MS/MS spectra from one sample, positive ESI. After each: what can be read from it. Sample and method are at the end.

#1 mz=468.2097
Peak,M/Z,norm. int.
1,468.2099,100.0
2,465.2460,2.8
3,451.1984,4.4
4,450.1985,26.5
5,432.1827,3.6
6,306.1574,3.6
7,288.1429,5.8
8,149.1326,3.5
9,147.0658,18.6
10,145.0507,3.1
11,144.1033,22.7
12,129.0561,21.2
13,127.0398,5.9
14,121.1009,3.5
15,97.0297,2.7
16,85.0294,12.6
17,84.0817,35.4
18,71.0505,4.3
Mass differences fit H2O to 450.1985, C6H10O5 to 306.1574, C12H20O10 to 144.1033. Fragments with one fitting formula: 149.1326 C11H17+, 144.1033 C7H14NO2+, 97.0297 C5H5O2+, 85.0294 C4H5O2+, 84.0817 C5H10N+, 71.0505 C4H7O+. Often a marker: 84.0817 (lysine or pipecolate immonium); isomers are possible. Candidate ion formulas, none certain: C23H34NO7S+ 0.15. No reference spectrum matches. Retention 5.4 min.

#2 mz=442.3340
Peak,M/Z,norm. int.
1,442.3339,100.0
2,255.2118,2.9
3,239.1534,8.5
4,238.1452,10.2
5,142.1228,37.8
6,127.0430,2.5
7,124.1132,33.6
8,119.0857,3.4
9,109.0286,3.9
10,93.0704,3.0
Ion formula probably C28H44NO3+. Retention 4.8 min.
Peaks:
- 442.3339 = precursor
- 255.2118 = C19H27+
- 239.1534 = C13H21NO3+•
- 238.1452 = C13H20NO3+
- 142.1228 = C8H16NO+
- 124.1132 = C8H14N+
- 119.0857 = C9H11+
- 109.0286 = C6H5O2+
- 93.0704 = C7H9+

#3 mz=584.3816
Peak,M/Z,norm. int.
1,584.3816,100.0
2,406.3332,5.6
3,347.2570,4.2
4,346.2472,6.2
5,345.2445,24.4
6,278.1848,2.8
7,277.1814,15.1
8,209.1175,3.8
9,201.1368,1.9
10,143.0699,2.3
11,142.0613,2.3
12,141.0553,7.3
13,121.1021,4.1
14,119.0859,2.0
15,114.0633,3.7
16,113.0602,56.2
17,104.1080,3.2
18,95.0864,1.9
Fragments with one fitting formula: 121.1021 C9H13+, 104.1080 C5H14NO+. Formula: undetermined. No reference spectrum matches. Retention 4.7 min.

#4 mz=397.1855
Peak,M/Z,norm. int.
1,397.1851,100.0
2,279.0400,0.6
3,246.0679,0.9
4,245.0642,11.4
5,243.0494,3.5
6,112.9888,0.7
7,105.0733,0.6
Ion formula probably C18H30NaO8+. Retention 4.6 min.
Peaks:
- 397.1851 = precursor
- 245.0642 = C8H14NaO7+

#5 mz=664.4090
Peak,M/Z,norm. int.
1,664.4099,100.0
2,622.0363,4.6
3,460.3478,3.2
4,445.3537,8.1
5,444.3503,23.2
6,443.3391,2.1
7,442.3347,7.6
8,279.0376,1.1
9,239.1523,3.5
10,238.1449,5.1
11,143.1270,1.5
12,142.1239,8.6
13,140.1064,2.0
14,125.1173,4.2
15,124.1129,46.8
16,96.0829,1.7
Ion formula probably C37H54N5O6+. Retention 5.2 min.
Peaks:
- 664.4099 = precursor
- 460.3478 = C29H42N5+
- 444.3503 = C28H46NO3+
- 442.3347 = C28H44NO3+
- 239.1523 = C11H19N4O2+
- 238.1449 = C13H20NO3+
- 142.1239 = C8H16NO+
- 124.1129 = C8H14N+
Ranked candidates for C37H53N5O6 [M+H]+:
- CC1CN(C(C)CO)C(=O)c2cc(NC(=O)CCCCCC(=O)Nc3ccccc3NC=O)ccc2OC1CN(C)CC1CCCCC1 (in silico) 0.12
- other 0.88

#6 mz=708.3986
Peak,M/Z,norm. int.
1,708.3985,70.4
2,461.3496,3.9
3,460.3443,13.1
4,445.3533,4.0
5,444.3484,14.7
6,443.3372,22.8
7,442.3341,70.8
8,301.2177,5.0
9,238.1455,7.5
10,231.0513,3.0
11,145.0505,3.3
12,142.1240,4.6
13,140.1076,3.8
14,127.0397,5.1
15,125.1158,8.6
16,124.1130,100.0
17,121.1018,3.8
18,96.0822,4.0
Ion formula probably C37H58NO12+. Retention 5.0 min.
Peaks:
- 708.3985 = precursor
- 460.3443 = C28H46NO4+
- 444.3484 = C28H46NO3+
- 442.3341 = C28H44NO3+
- 301.2177 = C20H29O2+
- 238.1455 = C13H20NO3+
- 142.1240 = C8H16NO+
- 127.0397 = C6H7O3+
- 124.1130 = C8H14N+
- 96.0822 = C6H10N+

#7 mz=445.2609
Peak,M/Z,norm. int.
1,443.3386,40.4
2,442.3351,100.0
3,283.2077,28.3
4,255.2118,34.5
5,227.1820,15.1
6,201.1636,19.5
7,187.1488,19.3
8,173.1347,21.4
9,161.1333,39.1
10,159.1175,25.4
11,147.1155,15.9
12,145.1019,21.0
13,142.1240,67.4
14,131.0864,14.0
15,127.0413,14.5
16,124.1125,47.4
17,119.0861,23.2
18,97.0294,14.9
Mass differences fit C6H10O5 to 283.2077. Fragments with one fitting formula: 161.1333 C12H17+, 159.1175 C12H15+, 145.1019 C11H13+, 142.1240 C8H16NO+, 131.0864 C10H11+, 124.1125 C8H14N+, 119.0861 C9H11+, 97.0294 C5H5O2+. Formula: undetermined. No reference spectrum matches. Retention 4.7 min.

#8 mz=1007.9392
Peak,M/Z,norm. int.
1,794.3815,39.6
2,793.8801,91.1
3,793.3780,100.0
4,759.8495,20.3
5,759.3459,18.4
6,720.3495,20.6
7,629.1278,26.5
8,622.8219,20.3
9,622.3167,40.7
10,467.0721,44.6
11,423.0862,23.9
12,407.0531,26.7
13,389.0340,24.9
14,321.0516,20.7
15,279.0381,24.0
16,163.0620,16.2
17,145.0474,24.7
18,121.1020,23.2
Fragments with one fitting formula: 121.1020 C9H13+. Formula: undetermined. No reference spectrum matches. Retention 5.3 min.

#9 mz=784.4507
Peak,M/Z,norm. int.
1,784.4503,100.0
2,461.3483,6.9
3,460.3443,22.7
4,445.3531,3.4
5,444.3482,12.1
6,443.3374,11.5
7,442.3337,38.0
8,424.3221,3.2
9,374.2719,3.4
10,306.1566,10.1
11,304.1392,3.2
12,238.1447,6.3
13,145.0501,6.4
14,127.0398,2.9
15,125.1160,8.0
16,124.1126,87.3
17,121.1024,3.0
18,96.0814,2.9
Mass differences fit C12H20O10 to 460.3443. Fragments with one fitting formula: 124.1126 C8H14N+. Formula: undetermined. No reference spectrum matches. Retention 4.7 min.

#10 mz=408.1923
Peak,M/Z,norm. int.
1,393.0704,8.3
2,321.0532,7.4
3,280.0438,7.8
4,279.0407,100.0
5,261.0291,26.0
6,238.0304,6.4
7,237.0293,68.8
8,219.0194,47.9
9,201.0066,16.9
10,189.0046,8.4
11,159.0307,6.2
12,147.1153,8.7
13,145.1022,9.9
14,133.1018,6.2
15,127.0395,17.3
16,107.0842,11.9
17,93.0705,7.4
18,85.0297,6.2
Fragments with one fitting formula: 145.1022 C11H13+, 133.1018 C10H13+, 93.0705 C7H9+, 85.0297 C4H5O2+. Formula: undetermined. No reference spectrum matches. Retention 5.4 min.

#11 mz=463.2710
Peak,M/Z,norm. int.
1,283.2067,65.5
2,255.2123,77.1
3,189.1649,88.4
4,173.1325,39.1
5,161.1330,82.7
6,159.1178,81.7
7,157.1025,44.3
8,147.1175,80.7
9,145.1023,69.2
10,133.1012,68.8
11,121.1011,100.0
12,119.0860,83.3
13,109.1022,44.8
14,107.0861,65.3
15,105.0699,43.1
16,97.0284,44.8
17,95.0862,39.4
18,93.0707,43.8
Ion formula probably C26H39O7+. Retention 4.7 min.
Peaks:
- 283.2067 = C20H27O+
- 255.2123 = C19H27+
- 189.1649 = C14H21+
- 173.1325 = C13H17+
- 161.1330 = C12H17+
- 159.1178 = C12H15+
- 157.1025 = C12H13+
- 147.1175 = C11H15+
- 145.1023 = C11H13+
- 133.1012 = C10H13+
- 121.1011 = C9H13+
- 119.0860 = C9H11+
- 109.1022 = C8H13+
- 107.0861 = C8H11+
- 105.0699 = C8H9+
- 97.0284 = C5H5O2+
- 95.0862 = C7H11+
- 93.0707 = C7H9+

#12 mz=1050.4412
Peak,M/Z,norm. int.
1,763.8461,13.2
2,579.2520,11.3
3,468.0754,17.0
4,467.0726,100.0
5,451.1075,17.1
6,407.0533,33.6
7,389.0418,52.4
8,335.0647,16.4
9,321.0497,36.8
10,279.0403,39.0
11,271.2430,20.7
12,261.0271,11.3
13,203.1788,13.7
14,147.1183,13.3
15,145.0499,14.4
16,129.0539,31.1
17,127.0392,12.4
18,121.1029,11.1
Fragments with one fitting formula: 147.1183 C11H15+, 121.1029 C9H13+. Formula: undetermined. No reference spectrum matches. Retention 5.4 min.

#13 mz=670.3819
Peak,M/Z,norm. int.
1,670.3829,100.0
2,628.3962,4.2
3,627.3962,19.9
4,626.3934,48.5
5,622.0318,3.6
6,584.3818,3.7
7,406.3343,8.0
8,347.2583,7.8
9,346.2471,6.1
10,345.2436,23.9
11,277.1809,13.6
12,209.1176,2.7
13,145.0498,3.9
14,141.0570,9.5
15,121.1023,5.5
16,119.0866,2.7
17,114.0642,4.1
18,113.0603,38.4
Mass differences fit CO2 to 626.3934. Fragments with one fitting formula: 121.1023 C9H13+, 119.0866 C9H11+. Candidate ion formulas, none certain: C34H56NO12+ 0.22. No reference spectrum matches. Retention 4.9 min.

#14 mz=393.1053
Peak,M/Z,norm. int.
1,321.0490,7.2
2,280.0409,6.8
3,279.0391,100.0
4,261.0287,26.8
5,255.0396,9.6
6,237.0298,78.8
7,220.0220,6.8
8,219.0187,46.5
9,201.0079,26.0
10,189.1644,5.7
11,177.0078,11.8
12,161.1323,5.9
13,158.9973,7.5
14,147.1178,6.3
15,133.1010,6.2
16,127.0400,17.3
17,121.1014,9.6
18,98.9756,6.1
Ion formula probably C15H21O12+. This ion alone may not settle the call. Some main peaks are unassigned, so the spectrum may be mixed. Retention 5.0 min.

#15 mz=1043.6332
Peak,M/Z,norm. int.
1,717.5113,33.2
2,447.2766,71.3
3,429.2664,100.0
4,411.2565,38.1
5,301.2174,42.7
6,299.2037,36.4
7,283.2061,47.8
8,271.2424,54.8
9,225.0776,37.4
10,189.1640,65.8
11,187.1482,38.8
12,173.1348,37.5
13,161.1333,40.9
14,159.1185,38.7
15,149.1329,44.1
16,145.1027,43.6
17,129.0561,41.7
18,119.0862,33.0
Fragments with one fitting formula: 161.1333 C12H17+, 159.1185 C12H15+, 149.1329 C11H17+, 145.1027 C11H13+, 119.0862 C9H11+. Formula: undetermined. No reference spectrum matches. Retention 5.5 min.

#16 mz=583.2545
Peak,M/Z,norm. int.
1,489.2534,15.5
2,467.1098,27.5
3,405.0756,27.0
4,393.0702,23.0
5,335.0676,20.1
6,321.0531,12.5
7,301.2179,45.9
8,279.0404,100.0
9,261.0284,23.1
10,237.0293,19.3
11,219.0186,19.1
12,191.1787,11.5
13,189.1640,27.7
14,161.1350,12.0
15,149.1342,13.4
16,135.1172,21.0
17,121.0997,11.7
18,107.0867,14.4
Fragments with one fitting formula: 149.1342 C11H17+, 135.1172 C10H15+, 107.0867 C8H11+. Formula: undetermined. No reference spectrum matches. Retention 5.3 min.

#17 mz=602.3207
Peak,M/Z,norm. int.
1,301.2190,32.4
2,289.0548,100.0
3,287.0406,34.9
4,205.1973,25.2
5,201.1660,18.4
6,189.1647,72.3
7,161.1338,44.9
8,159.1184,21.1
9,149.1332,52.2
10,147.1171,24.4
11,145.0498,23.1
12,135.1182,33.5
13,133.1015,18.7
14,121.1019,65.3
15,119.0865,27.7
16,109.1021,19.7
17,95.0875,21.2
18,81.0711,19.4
Fragments with one fitting formula: 161.1338 C12H17+, 159.1184 C12H15+, 149.1332 C11H17+, 147.1171 C11H15+, 135.1182 C10H15+, 133.1015 C10H13+, 121.1019 C9H13+, 119.0865 C9H11+, 109.1021 C8H13+, 81.0711 C6H9+. Candidate ion formulas, none certain: C29H48NO12+ 0.18. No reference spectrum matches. Retention 5.3 min.

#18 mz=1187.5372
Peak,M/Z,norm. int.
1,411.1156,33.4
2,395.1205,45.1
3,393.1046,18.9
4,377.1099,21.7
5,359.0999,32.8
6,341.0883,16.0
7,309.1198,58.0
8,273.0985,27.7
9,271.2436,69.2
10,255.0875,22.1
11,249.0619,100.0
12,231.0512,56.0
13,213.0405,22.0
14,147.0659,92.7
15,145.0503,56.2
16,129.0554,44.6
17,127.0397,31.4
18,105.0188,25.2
Ion formula probably C55H88KO25+. This ion alone may not settle the call. Retention 4.8 min.
Peaks:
- 377.1099 = C15H21O11+
- 359.0999 = C15H19O10+
- 309.1198 = C12H21O9+
- 273.0985 = C12H17O7+
- 271.2436 = C20H31+
- 255.0875 = C12H15O6+
- 249.0619 = C9H13O8+
- 231.0512 = C9H11O7+
- 213.0405 = C9H9O6+
- 147.0659 = C6H11O4+
- 145.0503 = C6H9O4+
- 129.0554 = C6H9O3+
- 127.0397 = C6H7O3+
- 105.0188 = C3H5O4+

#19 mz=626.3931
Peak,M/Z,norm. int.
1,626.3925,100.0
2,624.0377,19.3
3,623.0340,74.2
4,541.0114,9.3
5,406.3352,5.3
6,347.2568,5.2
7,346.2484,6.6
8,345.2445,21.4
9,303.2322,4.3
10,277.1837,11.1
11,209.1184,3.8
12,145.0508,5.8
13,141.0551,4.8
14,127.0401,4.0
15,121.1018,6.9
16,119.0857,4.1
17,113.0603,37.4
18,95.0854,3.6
Fragments with one fitting formula: 127.0401 C6H7O3+, 121.1018 C9H13+, 119.0857 C9H11+. Formula: undetermined. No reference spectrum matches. Retention 5.1 min.

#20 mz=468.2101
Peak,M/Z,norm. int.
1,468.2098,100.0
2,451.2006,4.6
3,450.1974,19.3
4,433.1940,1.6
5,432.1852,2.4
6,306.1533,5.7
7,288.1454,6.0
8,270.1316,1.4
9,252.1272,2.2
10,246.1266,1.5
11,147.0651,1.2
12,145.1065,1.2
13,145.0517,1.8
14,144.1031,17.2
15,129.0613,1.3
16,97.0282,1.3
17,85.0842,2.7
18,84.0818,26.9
Ion formula probably C19H34NO12+. Retention 4.8 min.
Peaks:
- 468.2098 = precursor
- 450.1974 = C19H32NO11+ (loss of H2O)
- 432.1852 = C19H30NO10+ (loss of 2 H2O)
- 288.1454 = C13H22NO6+
- 147.0651 = C6H11O4+
- 144.1031 = C7H14NO2+
- 97.0282 = C5H5O2+
- 84.0818 = C5H10N+

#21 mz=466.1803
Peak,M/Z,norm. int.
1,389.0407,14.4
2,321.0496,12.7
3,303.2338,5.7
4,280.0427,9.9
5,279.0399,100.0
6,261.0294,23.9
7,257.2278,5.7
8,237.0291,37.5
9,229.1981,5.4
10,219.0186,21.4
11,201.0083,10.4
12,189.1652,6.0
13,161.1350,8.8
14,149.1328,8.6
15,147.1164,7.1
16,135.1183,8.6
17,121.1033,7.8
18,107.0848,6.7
Fragments with one fitting formula: 149.1328 C11H17+, 135.1183 C10H15+. Formula: undetermined. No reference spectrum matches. Retention 5.1 min.

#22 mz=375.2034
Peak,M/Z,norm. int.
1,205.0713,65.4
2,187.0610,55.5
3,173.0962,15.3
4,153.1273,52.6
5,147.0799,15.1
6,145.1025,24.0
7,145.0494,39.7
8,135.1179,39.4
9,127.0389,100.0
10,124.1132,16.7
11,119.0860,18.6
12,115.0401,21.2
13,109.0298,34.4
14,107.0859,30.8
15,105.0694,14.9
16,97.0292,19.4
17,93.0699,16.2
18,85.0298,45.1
Likely formula C18H30O8 ([M+H]+, ion C18H31O8+). Retention 4.6 min.
Peaks:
- 205.0713 = C8H13O6+
- 187.0610 = C8H11O5+
- 173.0962 = C12H13O+
- 153.1273 = C10H17O+
- 145.1025 = C11H13+
- 145.0494 = C6H9O4+
- 135.1179 = C10H15+
- 127.0389 = C6H7O3+
- 119.0860 = C9H11+
- 115.0401 = C5H7O3+
- 109.0298 = C6H5O2+
- 107.0859 = C8H11+
- 105.0694 = C8H9+
- 97.0292 = C5H5O2+
- 93.0699 = C7H9+
- 85.0298 = C4H5O2+

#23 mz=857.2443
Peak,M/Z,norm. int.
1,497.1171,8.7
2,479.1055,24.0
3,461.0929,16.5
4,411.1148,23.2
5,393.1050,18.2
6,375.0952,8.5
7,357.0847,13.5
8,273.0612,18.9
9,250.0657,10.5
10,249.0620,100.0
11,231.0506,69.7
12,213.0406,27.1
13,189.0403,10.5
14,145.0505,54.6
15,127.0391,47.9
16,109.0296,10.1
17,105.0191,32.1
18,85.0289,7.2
Fragments with one fitting formula: 109.0296 C6H5O2+, 105.0191 C3H5O4+, 85.0289 C4H5O2+. Formula: undetermined. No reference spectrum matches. Retention 5.5 min.

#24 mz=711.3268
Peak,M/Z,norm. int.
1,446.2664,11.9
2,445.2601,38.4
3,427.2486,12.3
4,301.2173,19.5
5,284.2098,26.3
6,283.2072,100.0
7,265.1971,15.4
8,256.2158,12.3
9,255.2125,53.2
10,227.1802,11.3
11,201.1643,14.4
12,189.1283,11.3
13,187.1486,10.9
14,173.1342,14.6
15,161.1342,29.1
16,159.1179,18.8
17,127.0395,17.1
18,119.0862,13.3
Ion formula probably C35H51O15+. Retention 4.9 min.
Peaks:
- 445.2601 = C26H37O6+
- 427.2486 = C26H35O5+
- 301.2173 = C20H29O2+
- 283.2072 = C20H27O+
- 265.1971 = C20H25+
- 255.2125 = C19H27+
- 227.1802 = C17H23+
- 201.1643 = C15H21+
- 189.1283 = C13H17O+
- 187.1486 = C14H19+
- 173.1342 = C13H17+
- 161.1342 = C12H17+
- 159.1179 = C12H15+
- 127.0395 = C6H7O3+
- 119.0862 = C9H11+

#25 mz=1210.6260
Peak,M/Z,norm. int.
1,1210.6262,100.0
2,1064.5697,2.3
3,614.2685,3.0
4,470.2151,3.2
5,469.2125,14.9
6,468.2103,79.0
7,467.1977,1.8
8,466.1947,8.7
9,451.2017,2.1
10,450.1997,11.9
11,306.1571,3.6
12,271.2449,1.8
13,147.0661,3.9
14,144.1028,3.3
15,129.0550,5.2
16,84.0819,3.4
Ion formula probably C57H96NO26+. Retention 4.8 min.
Peaks:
- 1210.6262 = precursor
- 468.2103 = C19H34NO12+
- 466.1947 = C19H32NO12+
- 450.1997 = C19H32NO11+
- 306.1571 = C13H24NO7+
- 147.0661 = C6H11O4+
- 144.1028 = C7H14NO2+
- 129.0550 = C6H9O3+
- 84.0819 = C5H10N+

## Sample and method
Source given for the study: food metagenome
Mass spectrometer: maXis
Preparation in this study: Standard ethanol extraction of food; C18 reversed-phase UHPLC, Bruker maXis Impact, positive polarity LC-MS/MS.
This injection: extract: ethanol; material: Pepper_hot_chili_raw; method: C18 RP-UHPLC, maXis Impact, positive LC-MS/MS
Study: GFOP - Food - Plate13 complex
MassIVE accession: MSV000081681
